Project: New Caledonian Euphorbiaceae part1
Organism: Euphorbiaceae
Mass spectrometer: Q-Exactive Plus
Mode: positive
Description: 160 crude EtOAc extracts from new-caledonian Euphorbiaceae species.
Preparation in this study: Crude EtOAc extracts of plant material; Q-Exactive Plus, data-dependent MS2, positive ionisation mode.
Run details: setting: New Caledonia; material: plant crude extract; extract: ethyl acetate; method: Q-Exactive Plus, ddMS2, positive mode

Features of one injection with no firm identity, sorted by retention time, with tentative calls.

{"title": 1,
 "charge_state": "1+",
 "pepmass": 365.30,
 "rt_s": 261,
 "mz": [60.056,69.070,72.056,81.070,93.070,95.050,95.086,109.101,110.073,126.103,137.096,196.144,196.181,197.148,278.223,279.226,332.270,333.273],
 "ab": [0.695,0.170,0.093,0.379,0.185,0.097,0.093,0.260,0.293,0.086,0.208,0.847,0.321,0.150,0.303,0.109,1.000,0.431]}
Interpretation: Low-mass fragments fit 137.096 C9H13O+, 126.103 C6H12N3+, 109.101 C8H13+, 95.086 C7H11+, 95.050 C6H7O+, 93.070 C7H9+, 81.070 C6H9+, 69.070 C5H9+. Formula: undetermined. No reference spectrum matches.

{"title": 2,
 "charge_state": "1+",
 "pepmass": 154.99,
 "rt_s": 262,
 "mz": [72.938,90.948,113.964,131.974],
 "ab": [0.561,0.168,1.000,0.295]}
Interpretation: Reads as inorganic or metal-containing ion.

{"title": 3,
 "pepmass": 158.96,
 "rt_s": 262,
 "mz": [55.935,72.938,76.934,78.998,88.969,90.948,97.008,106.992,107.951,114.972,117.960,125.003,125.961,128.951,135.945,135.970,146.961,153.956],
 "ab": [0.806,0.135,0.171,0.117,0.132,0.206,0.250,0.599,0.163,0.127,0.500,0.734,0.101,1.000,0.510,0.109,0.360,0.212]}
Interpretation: Reads as inorganic or metal-containing ion.

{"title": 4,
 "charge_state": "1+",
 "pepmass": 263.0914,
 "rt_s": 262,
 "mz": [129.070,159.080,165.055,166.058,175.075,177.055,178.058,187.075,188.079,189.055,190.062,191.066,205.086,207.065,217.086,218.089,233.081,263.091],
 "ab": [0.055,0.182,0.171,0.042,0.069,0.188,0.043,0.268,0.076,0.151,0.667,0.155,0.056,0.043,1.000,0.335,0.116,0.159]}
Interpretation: Low-mass fragments fit 129.070 C10H9+. Formula: undetermined. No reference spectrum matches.

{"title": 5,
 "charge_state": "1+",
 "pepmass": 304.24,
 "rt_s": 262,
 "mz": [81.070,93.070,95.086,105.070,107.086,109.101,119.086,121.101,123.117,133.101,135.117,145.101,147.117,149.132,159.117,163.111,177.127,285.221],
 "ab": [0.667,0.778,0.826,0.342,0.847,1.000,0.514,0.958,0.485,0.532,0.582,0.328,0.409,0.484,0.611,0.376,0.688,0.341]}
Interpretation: Low-mass fragments fit 159.117 C12H15+, 149.132 C11H17+, 145.101 C11H13+, 119.086 C9H11+, 109.101 C8H13+, 107.086 C8H11+, 105.070 C8H9+, 95.086 C7H11+, 93.070 C7H9+, 81.070 C6H9+. Formula: undetermined. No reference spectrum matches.

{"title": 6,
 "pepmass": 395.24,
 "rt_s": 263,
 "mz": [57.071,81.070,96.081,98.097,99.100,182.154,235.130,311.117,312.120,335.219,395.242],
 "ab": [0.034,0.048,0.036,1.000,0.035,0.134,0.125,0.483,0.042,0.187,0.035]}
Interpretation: Low-mass fragments fit 98.097 C6H12N+. Formula: undetermined. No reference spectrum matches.

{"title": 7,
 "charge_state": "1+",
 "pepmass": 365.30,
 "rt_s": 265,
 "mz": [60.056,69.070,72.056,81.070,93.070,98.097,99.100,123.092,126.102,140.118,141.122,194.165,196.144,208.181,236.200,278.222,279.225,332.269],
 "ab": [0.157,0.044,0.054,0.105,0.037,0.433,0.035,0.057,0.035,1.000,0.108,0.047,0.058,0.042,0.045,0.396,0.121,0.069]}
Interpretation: Low-mass fragments fit 140.118 C7H14N3+, 123.092 C7H11N2+, 98.097 C6H12N+, 81.070 C6H9+, 72.056 C2H6N3+. Formula: undetermined. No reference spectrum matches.

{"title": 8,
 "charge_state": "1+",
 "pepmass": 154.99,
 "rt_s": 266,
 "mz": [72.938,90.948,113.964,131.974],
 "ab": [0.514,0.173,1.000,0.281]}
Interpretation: Reads as inorganic or metal-containing ion.

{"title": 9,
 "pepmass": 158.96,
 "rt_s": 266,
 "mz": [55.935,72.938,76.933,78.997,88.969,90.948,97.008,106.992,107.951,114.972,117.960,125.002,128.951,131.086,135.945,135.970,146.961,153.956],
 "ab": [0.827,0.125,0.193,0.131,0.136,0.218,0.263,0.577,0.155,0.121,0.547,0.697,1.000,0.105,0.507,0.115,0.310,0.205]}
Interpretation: Reads as inorganic or metal-containing ion.

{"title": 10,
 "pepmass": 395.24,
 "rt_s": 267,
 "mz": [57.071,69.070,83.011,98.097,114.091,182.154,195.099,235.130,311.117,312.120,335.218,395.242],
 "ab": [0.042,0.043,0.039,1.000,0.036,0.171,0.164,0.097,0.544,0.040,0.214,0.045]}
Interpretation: Low-mass fragments fit 98.097 C6H12N+. Formula: undetermined. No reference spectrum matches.

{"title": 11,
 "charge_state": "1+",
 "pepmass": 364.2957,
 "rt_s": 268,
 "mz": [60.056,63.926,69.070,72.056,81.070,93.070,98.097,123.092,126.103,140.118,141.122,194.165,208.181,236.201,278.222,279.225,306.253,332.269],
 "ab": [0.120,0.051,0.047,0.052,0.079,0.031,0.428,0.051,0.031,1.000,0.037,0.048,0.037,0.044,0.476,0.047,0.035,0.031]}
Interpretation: Low-mass fragments fit 140.118 C7H14N3+, 123.092 C7H11N2+, 98.097 C6H12N+, 81.070 C6H9+. Formula: undetermined. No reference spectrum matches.

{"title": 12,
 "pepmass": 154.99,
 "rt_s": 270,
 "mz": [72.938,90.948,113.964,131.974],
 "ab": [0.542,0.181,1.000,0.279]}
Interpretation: Reads as inorganic or metal-containing ion.

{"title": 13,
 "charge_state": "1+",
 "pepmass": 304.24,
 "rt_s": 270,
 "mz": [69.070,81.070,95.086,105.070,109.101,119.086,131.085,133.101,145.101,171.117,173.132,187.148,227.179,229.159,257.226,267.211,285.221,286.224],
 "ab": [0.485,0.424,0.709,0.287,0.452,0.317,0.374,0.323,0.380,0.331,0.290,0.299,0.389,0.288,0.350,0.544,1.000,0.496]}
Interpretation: Low-mass fragments fit 173.132 C13H17+, 171.117 C13H15+, 145.101 C11H13+, 131.085 C10H11+, 119.086 C9H11+, 109.101 C8H13+, 105.070 C8H9+, 95.086 C7H11+, 81.070 C6H9+, 69.070 C5H9+. Formula: undetermined. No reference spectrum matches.

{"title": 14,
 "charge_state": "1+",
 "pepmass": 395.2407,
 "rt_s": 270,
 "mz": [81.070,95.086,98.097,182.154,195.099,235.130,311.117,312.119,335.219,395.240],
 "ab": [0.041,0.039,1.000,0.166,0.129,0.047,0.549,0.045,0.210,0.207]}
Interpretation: Low-mass fragments fit 98.097 C6H12N+. Formula: undetermined. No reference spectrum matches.

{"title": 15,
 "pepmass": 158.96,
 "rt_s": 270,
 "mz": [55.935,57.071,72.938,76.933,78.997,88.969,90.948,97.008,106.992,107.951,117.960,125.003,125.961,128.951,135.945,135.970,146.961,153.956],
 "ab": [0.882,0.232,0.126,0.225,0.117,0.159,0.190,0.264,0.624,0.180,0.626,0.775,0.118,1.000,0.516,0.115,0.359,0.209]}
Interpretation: Reads as inorganic or metal-containing ion.

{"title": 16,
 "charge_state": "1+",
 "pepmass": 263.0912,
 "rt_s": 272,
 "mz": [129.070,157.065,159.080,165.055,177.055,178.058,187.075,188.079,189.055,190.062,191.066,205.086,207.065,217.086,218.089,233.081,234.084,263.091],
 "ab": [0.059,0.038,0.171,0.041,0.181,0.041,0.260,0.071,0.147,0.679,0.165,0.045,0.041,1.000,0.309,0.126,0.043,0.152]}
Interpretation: Low-mass fragments fit 129.070 C10H9+. Formula: undetermined. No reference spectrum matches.

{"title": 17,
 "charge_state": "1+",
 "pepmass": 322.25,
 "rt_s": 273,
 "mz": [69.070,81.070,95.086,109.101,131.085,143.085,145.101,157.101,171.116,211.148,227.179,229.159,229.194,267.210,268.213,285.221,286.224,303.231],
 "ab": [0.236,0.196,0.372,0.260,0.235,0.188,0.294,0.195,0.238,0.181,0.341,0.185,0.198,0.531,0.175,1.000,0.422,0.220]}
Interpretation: Low-mass fragments fit 171.116 C13H15+, 157.101 C12H13+, 145.101 C11H13+, 143.085 C11H11+, 131.085 C10H11+, 109.101 C8H13+, 95.086 C7H11+, 81.070 C6H9+, 69.070 C5H9+. Formula: undetermined. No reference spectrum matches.

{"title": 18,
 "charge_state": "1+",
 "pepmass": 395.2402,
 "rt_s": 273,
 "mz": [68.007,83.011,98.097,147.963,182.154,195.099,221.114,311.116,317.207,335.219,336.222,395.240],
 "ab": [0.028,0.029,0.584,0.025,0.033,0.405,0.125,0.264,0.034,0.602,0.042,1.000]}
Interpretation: Low-mass fragments fit 98.097 C6H12N+. Formula: undetermined. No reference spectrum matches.

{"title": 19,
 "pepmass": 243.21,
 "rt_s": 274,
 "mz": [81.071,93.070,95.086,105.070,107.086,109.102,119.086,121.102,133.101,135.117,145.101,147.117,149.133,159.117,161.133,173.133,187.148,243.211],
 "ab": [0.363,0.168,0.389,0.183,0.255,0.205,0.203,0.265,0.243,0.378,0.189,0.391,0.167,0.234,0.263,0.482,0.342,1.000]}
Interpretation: Low-mass fragments fit 173.133 C13H17+, 161.133 C12H17+, 159.117 C12H15+, 149.133 C11H17+, 145.101 C11H13+, 119.086 C9H11+, 109.102 C8H13+, 107.086 C8H11+, 105.070 C8H9+, 95.086 C7H11+, 93.070 C7H9+, 81.071 C6H9+. Formula: undetermined. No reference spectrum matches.

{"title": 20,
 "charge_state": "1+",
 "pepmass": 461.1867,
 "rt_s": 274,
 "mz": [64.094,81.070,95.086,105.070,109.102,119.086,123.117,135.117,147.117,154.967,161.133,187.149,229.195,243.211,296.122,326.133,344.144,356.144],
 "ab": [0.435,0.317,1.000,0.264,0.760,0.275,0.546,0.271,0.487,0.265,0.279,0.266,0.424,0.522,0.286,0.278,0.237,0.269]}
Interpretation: Low-mass fragments fit 161.133 C12H17+, 119.086 C9H11+, 109.102 C8H13+, 105.070 C8H9+, 95.086 C7H11+, 81.070 C6H9+. Formula: undetermined. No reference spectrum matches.

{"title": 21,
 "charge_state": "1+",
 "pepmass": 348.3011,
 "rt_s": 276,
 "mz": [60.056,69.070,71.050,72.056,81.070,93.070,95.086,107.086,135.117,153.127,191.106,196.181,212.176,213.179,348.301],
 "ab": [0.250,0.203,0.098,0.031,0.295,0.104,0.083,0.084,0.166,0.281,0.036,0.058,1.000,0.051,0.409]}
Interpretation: Low-mass fragments fit 153.127 C10H17O+, 107.086 C8H11+, 95.086 C7H11+, 93.070 C7H9+, 81.070 C6H9+, 71.050 C4H7O+, 69.070 C5H9+. Formula: undetermined. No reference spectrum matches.

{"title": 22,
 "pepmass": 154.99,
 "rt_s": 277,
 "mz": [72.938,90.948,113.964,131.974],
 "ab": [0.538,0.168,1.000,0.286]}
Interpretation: Reads as inorganic or metal-containing ion.

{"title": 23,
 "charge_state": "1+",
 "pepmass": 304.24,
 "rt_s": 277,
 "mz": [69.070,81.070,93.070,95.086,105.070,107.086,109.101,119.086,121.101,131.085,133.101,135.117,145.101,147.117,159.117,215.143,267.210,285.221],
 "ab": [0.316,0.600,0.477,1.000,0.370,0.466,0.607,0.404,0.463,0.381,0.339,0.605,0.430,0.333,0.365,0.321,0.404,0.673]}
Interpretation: Low-mass fragments fit 159.117 C12H15+, 145.101 C11H13+, 131.085 C10H11+, 119.086 C9H11+, 109.101 C8H13+, 107.086 C8H11+, 105.070 C8H9+, 95.086 C7H11+, 93.070 C7H9+, 81.070 C6H9+, 69.070 C5H9+. Formula: undetermined. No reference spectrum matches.

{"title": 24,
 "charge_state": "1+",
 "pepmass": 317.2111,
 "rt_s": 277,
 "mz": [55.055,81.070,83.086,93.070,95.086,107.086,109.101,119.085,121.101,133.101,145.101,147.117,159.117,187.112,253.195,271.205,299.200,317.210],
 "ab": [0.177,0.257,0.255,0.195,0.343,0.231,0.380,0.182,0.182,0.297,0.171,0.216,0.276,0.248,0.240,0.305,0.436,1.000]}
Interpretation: Low-mass fragments fit 159.117 C12H15+, 145.101 C11H13+, 119.085 C9H11+, 109.101 C8H13+, 107.086 C8H11+, 95.086 C7H11+, 93.070 C7H9+, 83.086 C6H11+, 81.070 C6H9+, 55.055 C4H7+. Formula: undetermined. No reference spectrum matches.

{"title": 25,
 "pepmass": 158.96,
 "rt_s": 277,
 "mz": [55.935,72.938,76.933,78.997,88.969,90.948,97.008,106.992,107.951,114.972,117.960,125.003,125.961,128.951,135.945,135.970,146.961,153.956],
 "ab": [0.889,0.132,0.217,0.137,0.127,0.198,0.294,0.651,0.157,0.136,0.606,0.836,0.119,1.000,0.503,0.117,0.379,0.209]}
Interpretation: Reads as inorganic or metal-containing ion.
